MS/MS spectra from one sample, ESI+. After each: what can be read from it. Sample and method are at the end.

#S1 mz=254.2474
{"masses": [55.055, 60.045, 69.071, 81.070, 83.086, 95.086, 97.102, 109.101, 121.101, 151.111, 186.912, 212.237, 237.185, 254.247], "heights": [15, 29, 29, 23, 27, 25, 23, 25, 24, 20, 21, 40, 14, 100], "assignment": ["C4H7+", "C2H6NO+", "C5H9+", "C6H9+", "C6H11+", "C7H11+", "C7H13+", "C8H13+", "C9H13+", "", "", "C14H30N+ (C2H2O lost)", "", "C16H32NO+ precursor"]}
Result: C16H32NO+; most likely C16H31NO as [M+H]+. No structure assigned. RT 4.5 min.
Candidates for C16H31NO [M+H]+, with the chance of each: N-tetradec-1-enylacetamide, CCCCCCCCCCCCC=CNC(C)=O 0.27; something else 0.73

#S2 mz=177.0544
{"masses": [52.939, 69.042, 69.913, 88.022, 107.086, 121.029, 121.101, 125.003, 128.951, 149.023, 150.027], "heights": [3, 3, 3, 16, 5, 5, 6, 4, 12, 100, 13], "assignment": ["", "", "", "", "", "C7H5O2+ (C3H4O lost)", "", "", "", "C8H5O3+ (C2H4 lost)", ""]}
Result: [M+H-H2O]+ of C10H10O4; best candidate, uncertain: Monoethyl phthalate, CCOC(=O)c1ccccc1C(=O)O. This scan alone may not settle the call. RT 4.5 min.
Candidates for C10H10O4 [M+H-H2O]+, with the chance of each: Monoethyl phthalate, CCOC(=O)c1ccccc1C(=O)O 0.52; something else 0.48

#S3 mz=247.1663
{"masses": [57.071, 71.013, 89.024, 124.087, 125.090, 148.087, 165.113, 247.166], "heights": [5, 11, 48, 100, 8, 3, 3, 2], "assignment": ["C4H9+", "", "", "C6H10N3+", "", "", "", "C12H19N6+ precursor"]}
Result: Ion formula C12H19N6+; adduct and structure open. This scan alone may not settle the call. RT 4.5 min.

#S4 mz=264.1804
{"masses": [57.071, 71.013, 89.024, 99.044, 101.060, 109.065, 128.953, 135.080, 136.084, 145.086, 147.080, 187.111, 205.122, 247.133], "heights": [11, 10, 100, 5, 6, 5, 16, 28, 6, 24, 6, 7, 10, 10], "assignment": ["C4H9+", "C3H3O2+", "C3H5O3+", "C5H7O2+", "C5H9O2+", "C7H9O+", "", "C9H11O+", "", "C7H13O3+", "C10H11O+", "", "", ""]}
Result: [M+NH4]+ of C12H22O5; best candidate, uncertain: dibutyl (s)-malate, CCCCOC(=O)CC(O)C(=O)OCCCC. RT 4.5 min.
Candidates for C12H22O5 [M+NH4]+, with the chance of each: dibutyl (s)-malate, CCCCOC(=O)CC(O)C(=O)OCCCC 0.68; something else 0.32

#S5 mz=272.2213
{"masses": [67.055, 90.977, 91.888, 95.086, 104.071, 109.102, 127.112, 130.081, 145.101, 151.112, 228.196, 237.185, 254.248, 255.251], "heights": [41, 99, 37, 42, 47, 32, 49, 32, 40, 72, 33, 100, 79, 35], "assignment": ["C5H7+", "", "", "C7H11+", "C4H10NO2+", "C8H13+", "C8H15O+", "", "C11H13+", "", "C13H26NO2+ (C2H4O lost)", "C15H25O2+ (H2O + NH3 lost)", "", ""]}
Result: Best ion formula, uncertain: C15H30NO3+. RT 4.4 min.

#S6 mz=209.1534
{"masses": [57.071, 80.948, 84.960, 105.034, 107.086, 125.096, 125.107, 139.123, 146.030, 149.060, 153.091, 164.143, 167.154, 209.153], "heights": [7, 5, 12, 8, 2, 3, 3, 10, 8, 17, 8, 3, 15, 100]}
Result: Best ion formula, uncertain: C13H21O2+. This scan alone may not settle the call. RT 4.7 min.

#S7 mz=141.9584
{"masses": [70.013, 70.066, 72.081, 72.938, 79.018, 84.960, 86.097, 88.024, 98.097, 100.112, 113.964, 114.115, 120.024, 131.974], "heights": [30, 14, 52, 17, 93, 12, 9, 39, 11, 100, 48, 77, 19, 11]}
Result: Likely iron adduct ion: FeC3H4NO2+. This scan alone may not settle the call. RT 4.7 min.

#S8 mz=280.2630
{"masses": [55.055, 57.071, 67.055, 69.070, 81.070, 83.086, 95.086, 97.102, 109.101, 123.117, 133.101, 245.226, 263.236, 280.263], "heights": [32, 38, 45, 62, 100, 59, 90, 48, 67, 33, 43, 52, 59, 49], "assignment": ["C4H7+", "C4H9+", "C5H7+", "C5H9+", "C6H9+", "C6H11+", "C7H11+", "C7H13+", "C8H13+", "C9H15+", "C10H13+", "C18H29+ (H2O + NH3 lost)", "C18H31O+ (NH3 lost)", "C18H34NO+ precursor"]}
Result: A weak lead: FA 18:2 amide, C18H33NO, [M+H]+. RT 4.6 min.

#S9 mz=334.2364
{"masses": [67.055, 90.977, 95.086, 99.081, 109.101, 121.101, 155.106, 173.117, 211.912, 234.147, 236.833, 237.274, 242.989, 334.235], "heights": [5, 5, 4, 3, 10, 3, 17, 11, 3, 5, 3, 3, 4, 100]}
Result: Low-mass fragments fit 173.117 C9H17O3+, 155.106 C9H15O2+, 121.101 C9H13+, 109.101 C8H13+, 99.081 C6H11O+, 95.086 C7H11+. Ranked ion formulas (unconfirmed): C20H32NO3+, score 0.24. RT 4.6 min.

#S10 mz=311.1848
{"masses": [57.071, 67.055, 71.086, 95.086, 109.101, 137.096, 155.106, 209.117, 210.120, 237.112, 238.115, 255.122, 277.216, 293.211], "heights": [21, 15, 18, 19, 17, 16, 20, 100, 18, 69, 16, 18, 20, 19], "assignment": ["C4H9+", "C5H7+", "C5H11+", "C7H11+", "C8H13+", "C9H13O+", "C9H15O2+", "C12H17O3+", "", "C13H17O4+ (C4H10O lost)", "", "", "", ""]}
Result: C17H27O5+; most likely C17H26O5 as [M+H]+. No structure assigned. RT 4.5 min.

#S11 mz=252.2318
{"masses": [67.055, 69.071, 71.086, 81.070, 83.086, 95.086, 97.102, 109.101, 123.117, 133.101, 135.117, 217.195, 235.206, 252.232], "heights": [44, 62, 34, 97, 38, 100, 28, 59, 34, 38, 31, 44, 29, 36], "assignment": ["C5H7+", "C5H9+", "C5H11+", "C6H9+", "C6H11+", "C7H11+", "C7H13+", "C8H13+", "C9H15+", "C10H13+", "C10H15+", "C16H25+ (H2O + NH3 lost)", "C16H27O+ (NH3 lost)", "C16H30NO+ precursor"]}
Result: A weak lead: FA 16:2 amide, C16H29NO, [M+H]+. RT 4.6 min.

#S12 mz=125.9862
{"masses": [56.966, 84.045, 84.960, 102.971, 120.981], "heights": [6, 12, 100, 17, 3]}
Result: Likely calcium adduct ion: CaC3H4NO2+. RT 4.7 min.

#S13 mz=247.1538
{"masses": [57.071, 71.013, 89.024, 90.027, 124.087, 125.090, 145.086], "heights": [19, 24, 100, 3, 34, 3, 9], "assignment": ["C4H9+", "C3H3O2+", "C3H5O3+", "", "", "", "C7H13O3+"]}
Result: [M+H]+ of C12H22O5; best candidate, uncertain: dibutyl (s)-malate, CCCCOC(=O)CC(O)C(=O)OCCCC. RT 4.5 min.
Candidates for C12H22O5 [M+H]+, with the chance of each: dibutyl (s)-malate, CCCCOC(=O)CC(O)C(=O)OCCCC 0.67; something else 0.33

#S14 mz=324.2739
{"masses": [57.071, 59.050, 60.053, 80.948, 81.070, 95.086, 115.112, 122.027, 154.122, 171.149, 173.153, 234.852, 291.193, 307.247], "heights": [12, 100, 7, 4, 10, 9, 14, 6, 5, 5, 19, 5, 5, 8], "assignment": ["C4H9+", "C3H7O+", "", "", "C6H9+", "C7H11+", "C7H15O+", "", "C9H16NO+", "", "C10H21O2+", "", "", ""]}
Result: C16H38NO5+; most likely C16H34O5 as [M+NH4]+. No structure assigned. Likely class: Organooxygen compounds. RT 4.5 min.
Candidates for C16H34O5 [M+NH4]+, with the chance of each: CCCCOCC(C)OCC(C)OCC(C)OCC(C)O 0.30; 3-[3-[3-(3-butoxypropoxy)propoxy]propoxy]propan-1-ol, CCCCOCCCOCCCOCCCOCCCO 0.21; 2-[2-[2-(2-butoxypropoxy)propoxy]propoxy]propan-1-ol, CCCCOC(C)COC(C)COC(C)COC(C)CO 0.07; something else 0.42

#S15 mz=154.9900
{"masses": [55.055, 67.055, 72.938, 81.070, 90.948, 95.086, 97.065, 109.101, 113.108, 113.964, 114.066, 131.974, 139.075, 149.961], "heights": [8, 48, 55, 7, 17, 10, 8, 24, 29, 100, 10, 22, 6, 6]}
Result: Likely iron adduct ion: FeC4H7N2O+. RT 4.5 min.

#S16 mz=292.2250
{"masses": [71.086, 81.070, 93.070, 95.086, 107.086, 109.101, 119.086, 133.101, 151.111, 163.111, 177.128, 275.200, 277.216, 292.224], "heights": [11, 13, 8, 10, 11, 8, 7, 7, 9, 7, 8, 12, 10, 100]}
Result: Mass differences fit NH3 to 275.200. Low-mass fragments fit 133.101 C10H13+, 109.101 C8H13+, 95.086 C7H11+, 81.070 C6H9+. RT 4.5 min.

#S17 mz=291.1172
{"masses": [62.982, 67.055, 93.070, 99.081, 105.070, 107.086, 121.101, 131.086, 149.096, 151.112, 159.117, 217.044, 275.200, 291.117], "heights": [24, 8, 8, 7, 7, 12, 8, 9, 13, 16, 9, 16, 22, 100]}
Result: Low-mass fragments fit 159.117 C12H15+, 151.112 C10H15O+, 149.096 C10H13O+, 131.086 C10H11+, 121.101 C9H13+, 107.086 C8H11+, 105.070 C8H9+, 99.081 C6H11O+, 93.070 C7H9+. RT 4.5 min.

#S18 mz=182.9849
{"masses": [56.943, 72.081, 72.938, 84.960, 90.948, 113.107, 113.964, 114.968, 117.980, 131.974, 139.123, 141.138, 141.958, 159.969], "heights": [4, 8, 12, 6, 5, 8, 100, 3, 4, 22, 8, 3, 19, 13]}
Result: Likely inorganic or metal-containing ion. RT 4.4 min.

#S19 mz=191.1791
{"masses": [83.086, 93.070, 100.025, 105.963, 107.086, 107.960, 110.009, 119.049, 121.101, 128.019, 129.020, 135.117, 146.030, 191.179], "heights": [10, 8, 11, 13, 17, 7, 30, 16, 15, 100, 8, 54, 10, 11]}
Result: Best ion formula, uncertain: C14H23+. Much of the strong signal is not assigned to this ion. RT 4.6 min.

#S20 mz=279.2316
{"masses": [67.055, 71.086, 80.948, 81.070, 82.945, 83.086, 93.070, 95.086, 109.101, 123.117, 135.117, 164.930, 219.057, 279.231], "heights": [56, 31, 100, 92, 42, 28, 38, 90, 49, 38, 26, 41, 53, 35], "assignment": ["C5H7+", "C5H11+", "", "C6H9+", "", "C6H11+", "C7H9+", "C7H11+", "C8H13+", "C9H15+", "C10H15+", "", "", "C18H31O2+ precursor"]}
Result: Ion formula C18H31O2+; adduct and structure open. Likely class: Fatty Acyls. RT 4.7 min.

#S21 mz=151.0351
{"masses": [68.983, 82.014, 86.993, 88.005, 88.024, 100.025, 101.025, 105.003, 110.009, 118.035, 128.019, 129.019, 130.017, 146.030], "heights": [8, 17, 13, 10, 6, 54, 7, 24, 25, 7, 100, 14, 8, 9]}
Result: Likely magnesium adduct ion: MgC5H7N2O2+. RT 4.7 min.

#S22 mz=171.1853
{"masses": [67.055, 72.081, 83.086, 86.097, 88.076, 88.953, 100.112, 101.116, 102.092, 109.101, 113.107, 142.146, 155.106, 171.185], "heights": [32, 9, 6, 7, 12, 6, 100, 6, 7, 61, 10, 32, 11, 9], "assignment": ["C5H7+", "C4H10N+ (C6H13N lost)", "C6H11+ (C4H12N2 lost)", "C5H12N+ (C5H11N lost)", "", "", "C6H14N+ (C4H9N lost)", "", "", "", "C6H13N2+ (C4H10 lost)", "", "", "C10H23N2+ precursor"]}
Result: C10H23N2+; most likely C10H22N2 as [M+H]+. No structure assigned. RT 4.4 min.

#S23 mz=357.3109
{"masses": [57.071, 81.070, 90.977, 95.086, 109.101, 141.127, 156.138, 158.118, 159.101, 220.934, 277.216, 279.232, 294.243, 296.258], "heights": [17, 18, 46, 28, 21, 24, 18, 71, 19, 23, 29, 34, 20, 100], "assignment": ["C4H9+", "C6H9+", "", "C7H11+", "C8H13+", "C9H17O+", "C9H18NO+", "C8H16NO2+", "C8H15O3+", "", "", "C18H31O2+ (C2H10N2O lost)", "C18H32NO2+ (C2H9NO lost)", "C18H34NO2+ (C2H7NO lost)"]}
Result: Best ion formula, uncertain: C20H41N2O3+. This ion alone may not settle the call. RT 4.7 min.

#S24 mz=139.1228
{"masses": [56.966, 70.066, 72.938, 74.097, 97.065, 97.076, 98.097, 111.092, 111.969, 112.100, 113.964, 116.972, 124.112, 139.123], "heights": [17, 12, 4, 38, 3, 9, 15, 7, 5, 3, 13, 10, 4, 100], "assignment": ["", "C4H8N+ (C4H7N lost)", "", "C4H12N+ (C4H3N lost)", "", "C5H9N2+ (C3H6 lost)", "C6H12N+ (C2H3N lost)", "C6H11N2+ (C2H4 lost)", "", "", "", "", "", "C8H15N2+ precursor"]}
Result: Best ion formula, uncertain: C8H15N2+. The call may need more than this one scan. RT 4.6 min.

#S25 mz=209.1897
{"masses": [57.071, 80.948, 83.086, 95.086, 105.034, 109.101, 125.096, 135.117, 139.123, 146.030, 149.060, 153.127, 167.154, 209.190], "heights": [25, 24, 21, 48, 53, 30, 41, 40, 40, 24, 83, 62, 59, 100], "assignment": ["C4H9+", "", "C6H11+", "C7H11+", "", "C8H13+", "C8H13O+ (C6H12 lost)", "C10H15+ (C4H10O lost)", "", "", "", "C10H17O+ (C4H8 lost)", "", "C14H25O+ precursor"]}
Result: Ion formula C14H25O+; adduct and structure open. RT 4.6 min.
Candidates for C14H26O2 [M+H-H2O]+, with the chance of each: 2,4,7,9-Tetramethyl-5-decyne-4,7-diol, CC(C)CC(C)(O)C#CC(C)(O)CC(C)C 0.30; something else 0.70

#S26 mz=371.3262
{"masses": [53.959, 67.028, 75.100, 85.029, 90.977, 91.889, 93.070, 149.951, 159.194, 162.139, 268.263, 269.266, 284.938, 325.318], "heights": [4, 4, 5, 20, 41, 6, 5, 5, 4, 6, 100, 21, 5, 5], "assignment": ["", "", "", "C4H5O2+", "", "", "C7H9+", "", "", "", "C17H34NO+", "", "", ""]}
Result: Ion formula C21H43N2O3+; adduct and structure open. This scan alone may not settle the call. RT 4.7 min.

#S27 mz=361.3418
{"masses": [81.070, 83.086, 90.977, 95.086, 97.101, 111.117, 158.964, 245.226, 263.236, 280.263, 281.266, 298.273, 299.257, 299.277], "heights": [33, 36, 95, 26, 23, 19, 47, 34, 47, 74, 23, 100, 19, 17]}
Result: Low-mass fragments fit 111.117 C8H15+, 97.101 C7H13+, 95.086 C7H11+, 83.086 C6H11+, 81.070 C6H9+. RT 4.6 min.

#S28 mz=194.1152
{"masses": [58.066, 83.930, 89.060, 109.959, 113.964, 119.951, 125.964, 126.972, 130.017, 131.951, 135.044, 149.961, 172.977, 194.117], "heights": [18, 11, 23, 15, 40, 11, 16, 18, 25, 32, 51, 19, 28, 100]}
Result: Likely inorganic or metal-containing ion. This scan alone may not settle the call. RT 4.6 min.

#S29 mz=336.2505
{"masses": [78.971, 80.948, 90.977, 91.889, 180.099, 181.103, 194.115, 208.131, 218.924, 253.880, 262.076, 276.124, 303.280, 336.250], "heights": [2, 2, 3, 2, 17, 3, 11, 9, 2, 3, 2, 2, 3, 100], "assignment": ["", "", "", "", "C8H15NNaO2+", "", "C9H17NNaO2+", "C10H19NNaO2+", "", "", "", "", "", "C18H35NNaO3+ precursor"]}
Result: Ion formula C18H35NNaO3+; adduct and structure open. This scan alone may not settle the call. RT 4.7 min.
Candidates for C18H35NO3 [M+Na]+, with the chance of each: N-palmitoylglycine, CCCCCCCCCCCCCCCC(=O)NCC(=O)O 0.13; 2-(dodecanoylamino)-4-methylpentanoic acid, CCCCCCCCCCCC(=O)NC(CC(C)C)C(=O)O 0.03; GABA-C14:0, CCCCCCCCCCCCCC(=O)NCCCC(=O)O 0.03; something else 0.81

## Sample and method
Source: Homo sapiens
Instrument: Q Exactive
Study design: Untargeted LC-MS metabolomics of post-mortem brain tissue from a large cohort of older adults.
Material: brain tissue
Study: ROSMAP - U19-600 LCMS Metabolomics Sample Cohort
Tags: brain
